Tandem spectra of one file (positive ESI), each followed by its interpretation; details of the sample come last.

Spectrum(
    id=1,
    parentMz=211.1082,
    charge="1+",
    ions={211.1083: (100, "C10H15N2O3+ (precursor)"), 149.0601: (23, "C9H9O2+"), 70.0655: (11, "C4H8N+"), 165.1026: (10, "C9H13N2O+"), 105.0340: (10, "C7H5O+"), 193.1342: 10, 193.0983: (7, "C10H13N2O2+"), 152.1074: (7, "C9H14NO+"), 112.0760: (6, "C6H10NO+"), 84.0813: (5, "C5H10N+"), 183.1132: (4, "C9H15N2O2+"), 140.0710: (4, "C7H10NO2+"), 109.0652: (4, "C7H9O+"), 98.0603: (4, "C5H8NO+"), 151.0758: (3, "C9H11O2+"), 99.0442: (3, "C5H7O2+"), 151.0870: (3, "C8H11N2O+"), 107.0856: (3, "C8H11+"), 123.0813: (3, "C8H11O+"), 180.1014: 3, 100.0393: (3, "C4H6NO2+"), 124.0768: (3, "C7H10NO+"), 196.0860: 3, 166.1218: 2, 108.0445: (2, "C6H6NO+"), 138.0916: (2, "C8H12NO+"), 96.0809: (2, "C6H10N+"), 95.0492: (2, "C6H7O+")}
)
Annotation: Best ion formula, uncertain: C10H15N2O3+. RT = 130 s

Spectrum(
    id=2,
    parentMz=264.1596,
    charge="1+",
    ions={264.1586: (100, "C15H22NO3+ (precursor)"), 232.1339: (31, "C14H18NO2+"), 204.1388: (12, "C13H18NO+"), 214.1225: (8, "C14H16NO+"), 83.0491: (7, "C5H7O+"), 169.0858: (6, "C9H13O3+"), 236.1648: (4, "C14H22NO2+"), 111.0805: (4, "C7H11O+"), 207.1355: 4, 233.1357: 4, 109.0649: (4, "C7H9O+"), 96.0441: (3, "C5H6NO+"), 189.1136: 3, 190.1223: (3, "C12H16NO+"), 245.1915: 3, 170.0889: 3, 101.0599: (2, "C5H9O2+"), 59.0496: (2, "C3H7O+"), 245.1661: 2, 115.0754: (2, "C6H11O2+")}
)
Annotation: Likely formula C15H21NO3 ([M+H]+, ion C15H22NO3+). RT = 239 s

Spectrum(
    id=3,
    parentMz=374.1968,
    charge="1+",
    ions={177.0914: (100, "C11H13O2+"), 140.0710: (79, "C7H10NO2+"), 198.1132: (57, "C10H16NO3+"), 154.0502: (46, "C7H8NO3+"), 210.1127: (19, "C11H16NO3+"), 304.1557: (16, "C17H22NO4+"), 139.0635: (14, "C7H9NO2+•"), 126.0553: (12, "C6H8NO2+"), 192.1021: (12, "C11H14NO2+"), 286.1444: (8, "C17H20NO3+"), 123.0808: (6, "C8H11O+"), 152.1075: (6, "C9H14NO+"), 178.0947: 6, 99.0440: (5, "C5H7O2+"), 109.1016: (5, "C8H13+"), 97.0649: (4, "C6H9O+"), 165.0918: (4, "C10H13O2+"), 163.0759: (4, "C10H11O2+"), 199.1166: 4, 109.0649: 3, 141.0743: 3, 305.1571: 3, 180.1028: 3, 69.0705: 3, 139.0735: 3, 207.8576: 3, 274.7603: 3, 95.0856: 3}
)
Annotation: Best ion formula, uncertain: C21H28NO5+. RT = 304 s

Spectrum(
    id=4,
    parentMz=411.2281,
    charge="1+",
    ions={411.2285: (100, "C24H31N2O4+ (precursor)"), 86.0965: (12, "C5H12N+"), 70.0655: (8, "C4H8N+"), 123.0811: (6, "C8H11O+"), 97.0649: (5, "C6H9O+"), 291.9962: 3, 341.7514: 3, 123.0425: 3, 383.7648: 3, 233.2658: 3, 164.0923: (3, "C6H14NO4+"), 113.9801: 3, 116.9518: 3, 99.0435: (2, "C5H7O2+"), 56.9615: 2}
)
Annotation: Likely formula C24H30N2O4 ([M+H]+, ion C24H31N2O4+). RT = 222 s

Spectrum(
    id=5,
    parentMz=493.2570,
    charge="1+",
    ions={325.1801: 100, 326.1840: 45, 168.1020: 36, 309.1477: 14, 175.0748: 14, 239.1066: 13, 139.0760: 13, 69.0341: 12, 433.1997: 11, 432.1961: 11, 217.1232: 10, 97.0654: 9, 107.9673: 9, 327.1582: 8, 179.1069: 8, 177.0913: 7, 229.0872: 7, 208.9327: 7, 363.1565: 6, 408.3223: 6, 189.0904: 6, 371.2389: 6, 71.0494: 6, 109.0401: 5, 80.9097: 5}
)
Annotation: Low-mass fragments fit 139.0760 C8H11O2+, 109.0401 C5H5N2O+, 97.0654 C6H9O+, 71.0494 C4H7O+, 69.0341 C4H5O+. RT = 358 s

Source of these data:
Species: Homo sapiens
Instrument: Q Exactive
Preparation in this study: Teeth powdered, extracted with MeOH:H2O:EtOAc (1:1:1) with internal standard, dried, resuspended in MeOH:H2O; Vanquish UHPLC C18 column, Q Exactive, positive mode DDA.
Material: tooth crown (enamel and dentin)
Treatment: peroxymonosulfate bleaching
Method: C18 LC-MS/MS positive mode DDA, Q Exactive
Study: phase 3 300 human teeth samples
Tags: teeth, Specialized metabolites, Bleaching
